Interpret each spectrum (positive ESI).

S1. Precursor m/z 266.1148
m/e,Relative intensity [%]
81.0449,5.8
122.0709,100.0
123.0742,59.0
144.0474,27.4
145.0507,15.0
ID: Likely Thiamine, Cc1ncc(C[n+]2csc(CCO)c2C)c(N)n1 (C12H17N4OS, [M]+). Likely class: Diazines. What was isolated is the M+1 isotope of that ion. Confidence 0.80. tR 0.5 min.

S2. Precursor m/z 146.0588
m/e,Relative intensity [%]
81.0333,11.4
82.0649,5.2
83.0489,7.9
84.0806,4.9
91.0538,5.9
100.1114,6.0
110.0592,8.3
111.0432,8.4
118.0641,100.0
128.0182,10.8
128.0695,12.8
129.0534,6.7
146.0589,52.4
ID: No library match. No confident formula. Precursor loses CO to 118.0641. Fragments with one fitting formula: 91.0538 C7H7+, 83.0489 C5H7O+, 82.0649 C5H8N+, 81.0333 C5H5O+. tR 0.8 min.

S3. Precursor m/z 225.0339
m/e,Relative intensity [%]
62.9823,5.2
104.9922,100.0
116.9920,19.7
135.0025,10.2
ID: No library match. Formula candidates: C7H14O4PS+ 0.15. tR 0.3 min.

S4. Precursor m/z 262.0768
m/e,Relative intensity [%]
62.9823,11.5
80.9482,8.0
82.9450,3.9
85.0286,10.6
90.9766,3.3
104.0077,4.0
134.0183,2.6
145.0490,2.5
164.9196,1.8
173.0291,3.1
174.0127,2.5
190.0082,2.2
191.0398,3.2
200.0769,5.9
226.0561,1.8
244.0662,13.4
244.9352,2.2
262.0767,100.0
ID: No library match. No confident formula. Precursor loses H2O to 244.0662, 2 H2O to 226.0561. tR 0.5 min.

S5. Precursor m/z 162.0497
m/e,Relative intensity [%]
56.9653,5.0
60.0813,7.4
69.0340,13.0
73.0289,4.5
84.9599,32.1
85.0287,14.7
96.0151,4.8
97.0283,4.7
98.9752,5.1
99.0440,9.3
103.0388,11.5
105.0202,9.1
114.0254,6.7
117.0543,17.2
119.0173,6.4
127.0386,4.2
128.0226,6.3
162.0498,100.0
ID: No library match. No confident formula. tR 0.3 min.

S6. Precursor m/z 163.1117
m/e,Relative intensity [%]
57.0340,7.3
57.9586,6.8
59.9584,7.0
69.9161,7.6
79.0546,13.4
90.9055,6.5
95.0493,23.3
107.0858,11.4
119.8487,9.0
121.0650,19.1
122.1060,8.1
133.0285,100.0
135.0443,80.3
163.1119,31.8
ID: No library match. No confident formula. Precursor loses C3H6 to 121.0650, C5H8 to 95.0493. Fragments with one fitting formula: 121.0650 C8H9O+, 107.0858 C8H11+, 95.0493 C6H7O+, 79.0546 C6H7+, 57.0340 C3H5O+. tR 0.2 min.

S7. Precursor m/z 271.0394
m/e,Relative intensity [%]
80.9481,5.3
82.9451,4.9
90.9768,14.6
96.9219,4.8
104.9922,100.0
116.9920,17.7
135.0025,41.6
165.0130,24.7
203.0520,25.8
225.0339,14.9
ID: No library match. Formula candidates: C8H16O6PS+ 0.19. Precursor loses CH2O2 to 225.0339, C6H12O6 to 90.9768. tR 0.3 min.

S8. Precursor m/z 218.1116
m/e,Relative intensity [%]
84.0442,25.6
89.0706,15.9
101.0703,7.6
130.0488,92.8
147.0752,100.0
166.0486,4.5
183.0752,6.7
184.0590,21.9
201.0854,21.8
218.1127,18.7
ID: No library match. No confident formula. Precursor loses NH3 to 201.0854. Fragments with one fitting formula: 101.0703 C4H9N2O+, 89.0706 C3H9N2O+, 84.0442 C4H6NO+. Often a marker: 84.0442 (glutamate or glutamine fragment); isomers are possible. tR 0.8 min.

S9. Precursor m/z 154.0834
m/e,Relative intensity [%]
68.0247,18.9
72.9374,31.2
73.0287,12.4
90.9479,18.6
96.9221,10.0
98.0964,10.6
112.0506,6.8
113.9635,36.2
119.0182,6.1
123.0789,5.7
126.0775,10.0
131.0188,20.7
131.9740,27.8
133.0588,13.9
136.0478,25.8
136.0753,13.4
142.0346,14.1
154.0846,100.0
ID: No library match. No confident formula. Fragments with one fitting formula: 112.0506 C4H6N3O+, 98.0964 C6H12N+, 73.0287 C3H5O2+. tR 0.4 min.

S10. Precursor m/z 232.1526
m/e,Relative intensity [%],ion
60.0811,7.8,C3H10N+
85.0282,100.0,C4H5O2+
173.0796,16.7,C8H13O4+
232.1526,40.7,C11H22NO4+ (precursor)
ID: Ion formula probably C11H22NO4+. This scan alone may not settle the call. Confidence 0.55. tR 0.7 min.

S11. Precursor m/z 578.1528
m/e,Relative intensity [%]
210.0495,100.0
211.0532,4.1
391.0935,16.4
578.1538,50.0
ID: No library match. Formula candidates: C23H32NO14S+ 0.83. tR 0.6 min.

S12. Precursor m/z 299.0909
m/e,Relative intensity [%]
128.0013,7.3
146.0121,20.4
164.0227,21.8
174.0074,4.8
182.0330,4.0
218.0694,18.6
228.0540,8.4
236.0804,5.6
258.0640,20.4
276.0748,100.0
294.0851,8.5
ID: Reads as metal adduct ion. Confidence 0.68. tR 0.6 min.

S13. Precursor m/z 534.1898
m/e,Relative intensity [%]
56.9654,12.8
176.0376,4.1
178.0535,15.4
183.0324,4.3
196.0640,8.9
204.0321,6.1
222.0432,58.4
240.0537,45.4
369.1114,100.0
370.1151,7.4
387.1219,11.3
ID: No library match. Formula candidates: C25H32N3O8S+ 0.14. tR 0.6 min.

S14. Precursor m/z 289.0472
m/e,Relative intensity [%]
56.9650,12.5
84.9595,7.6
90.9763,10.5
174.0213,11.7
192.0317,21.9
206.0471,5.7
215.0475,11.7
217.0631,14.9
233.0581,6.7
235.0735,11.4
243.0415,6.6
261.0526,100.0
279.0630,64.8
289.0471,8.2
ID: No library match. No confident formula. Precursor loses CO to 261.0526, C2H2O3 to 215.0475. tR 0.8 min.

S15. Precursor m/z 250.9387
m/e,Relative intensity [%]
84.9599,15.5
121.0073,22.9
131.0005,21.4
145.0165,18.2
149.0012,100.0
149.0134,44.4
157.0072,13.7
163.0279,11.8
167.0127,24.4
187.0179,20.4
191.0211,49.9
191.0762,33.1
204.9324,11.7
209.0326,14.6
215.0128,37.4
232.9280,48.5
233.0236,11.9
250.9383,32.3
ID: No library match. No confident formula. Precursor loses H2O to 232.9280, CH2O2 to 204.9324. tR 0.2 min.

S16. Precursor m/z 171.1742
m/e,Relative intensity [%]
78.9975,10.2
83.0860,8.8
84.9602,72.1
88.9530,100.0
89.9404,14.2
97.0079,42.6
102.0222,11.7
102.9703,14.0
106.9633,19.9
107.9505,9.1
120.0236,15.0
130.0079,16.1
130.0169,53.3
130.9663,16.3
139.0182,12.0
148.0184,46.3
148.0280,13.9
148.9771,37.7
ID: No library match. No confident formula. Fragments with one fitting formula: 83.0860 C6H11+. tR 0.2 min.

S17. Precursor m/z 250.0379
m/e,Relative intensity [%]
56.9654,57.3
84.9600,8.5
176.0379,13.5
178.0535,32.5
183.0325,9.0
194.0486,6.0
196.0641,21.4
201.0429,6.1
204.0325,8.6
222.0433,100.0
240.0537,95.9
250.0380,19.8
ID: Probably not a sample metabolite as such: calcium adduct ion, CaC10H12NO4+. Confidence 0.94. tR 0.6 min.

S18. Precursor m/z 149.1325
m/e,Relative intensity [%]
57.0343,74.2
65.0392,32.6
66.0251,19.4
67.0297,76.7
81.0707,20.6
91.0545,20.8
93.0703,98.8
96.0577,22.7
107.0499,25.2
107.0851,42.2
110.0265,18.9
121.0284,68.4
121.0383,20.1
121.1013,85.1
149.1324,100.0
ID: Composition C11H17+; not identified further. This scan alone may not settle the call. tR 0.2 min.

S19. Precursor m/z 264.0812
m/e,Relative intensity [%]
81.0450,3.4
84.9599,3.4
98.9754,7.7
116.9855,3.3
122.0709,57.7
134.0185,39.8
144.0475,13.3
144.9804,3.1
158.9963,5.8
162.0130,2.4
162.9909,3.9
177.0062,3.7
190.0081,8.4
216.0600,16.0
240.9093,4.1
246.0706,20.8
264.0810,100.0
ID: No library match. No confident formula. Precursor loses H2O to 246.0706. Fragments with one fitting formula: 122.0709 C6H8N3+, 81.0450 C4H5N2+. tR 0.6 min.

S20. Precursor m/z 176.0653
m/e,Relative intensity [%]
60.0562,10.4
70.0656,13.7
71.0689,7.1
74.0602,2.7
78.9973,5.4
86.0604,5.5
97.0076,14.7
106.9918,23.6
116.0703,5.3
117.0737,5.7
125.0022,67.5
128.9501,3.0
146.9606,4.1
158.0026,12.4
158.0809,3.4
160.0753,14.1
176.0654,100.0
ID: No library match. No confident formula. tR 0.5 min.

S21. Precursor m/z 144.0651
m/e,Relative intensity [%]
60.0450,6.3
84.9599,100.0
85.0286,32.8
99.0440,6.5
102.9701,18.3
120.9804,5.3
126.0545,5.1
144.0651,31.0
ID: Ion formula probably C6H10NO3+. This spectrum alone may not be enough to confirm it. Much of the strong signal is not assigned to this ion. tR 0.5 min.

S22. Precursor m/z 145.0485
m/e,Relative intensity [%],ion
57.0338,9.6,C3H5O+
69.0336,25.2,C4H5O+
71.0492,23.2,C4H7O+
81.0142,11.5,
81.0333,21.3,C5H5O+
83.0125,12.9,C4H3O2+
84.9595,38.8,
85.0282,60.7,C4H5O2+
85.9628,11.9,
90.0192,9.0,
97.0277,9.0,C5H5O2+
99.0435,100.0,C5H7O2+
121.9652,10.3,
122.0183,35.7,
127.0379,35.8,C6H7O3+
128.0183,15.7,
128.0698,11.2,
145.0485,33.7,C6H9O4+ (precursor)
ID: Ion formula probably C6H9O4+. Confidence 0.88. tR 0.7 min.

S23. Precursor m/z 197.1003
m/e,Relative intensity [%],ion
80.9481,100.0,
85.0287,9.4,C4H5O2+
127.0387,4.1,
137.0682,22.0,C5H10N2NaO+
138.0522,29.8,C5H9NNaO2+
145.0493,5.2,
162.0633,8.3,
179.0899,54.4,C6H12N4NaO+
180.0739,17.7,C6H11N3NaO2+
197.1009,16.1,C6H14N4NaO2+ (precursor)
ID: Composition C6H14N4NaO2+; not identified further. Likely class: Carboxylic acids and derivatives. Confidence 0.99. tR 0.3 min.

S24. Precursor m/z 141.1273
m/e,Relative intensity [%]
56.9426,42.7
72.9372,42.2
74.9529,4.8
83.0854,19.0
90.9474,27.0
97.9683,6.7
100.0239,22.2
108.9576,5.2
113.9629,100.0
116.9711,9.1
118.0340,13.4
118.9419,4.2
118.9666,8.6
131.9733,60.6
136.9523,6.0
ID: Ion formula probably C9H17O+. Much of the strong signal is not assigned to this ion. tR 0.2 min.

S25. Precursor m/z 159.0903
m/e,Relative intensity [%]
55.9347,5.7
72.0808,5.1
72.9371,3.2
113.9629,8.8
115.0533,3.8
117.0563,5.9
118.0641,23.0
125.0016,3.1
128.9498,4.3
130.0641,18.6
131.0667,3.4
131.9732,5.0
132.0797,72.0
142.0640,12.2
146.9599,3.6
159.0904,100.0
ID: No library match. No confident formula. Precursor loses NH3 to 142.0640, HCN to 132.0797. tR 0.8 min.

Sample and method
Study design: Extracts of sunitinib-resistant clear cell renal cell carcinoma cells (Caki-1-SR) were treated with single drugs or an optimized four-drug combination, and compared with untreated control cells. Lipid and drug metabolites were profiled by LC-HRMS/MS in positive mode to understand the mechanism of the combination.
Run type: medium control
Material: cancer cell extract
Method: positive mode LC-MS, Q Exactive
Study: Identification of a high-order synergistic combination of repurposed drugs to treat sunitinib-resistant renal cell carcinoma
